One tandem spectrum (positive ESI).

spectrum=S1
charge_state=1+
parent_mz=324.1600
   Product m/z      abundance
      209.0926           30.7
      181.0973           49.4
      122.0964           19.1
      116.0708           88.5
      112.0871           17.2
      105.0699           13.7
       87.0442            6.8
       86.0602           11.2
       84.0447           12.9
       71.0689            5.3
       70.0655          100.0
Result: Small ions: 122.0964 C8H12N+, 116.0708 C5H10NO2+, 105.0699 C8H9+, 87.0442 C4H7O2+, 86.0602 C4H8NO+, 84.0447 C4H6NO+, 70.0655 C4H8N+. Observed at 43 s.

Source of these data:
Organism or sample type: Homo sapiens
MS platform: Q Exactive
Method: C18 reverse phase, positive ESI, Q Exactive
Extract: ethanol-water (9:1)
Time: day 5
Material: feces
Tags: SEED, untargeted metabolomics, fecal
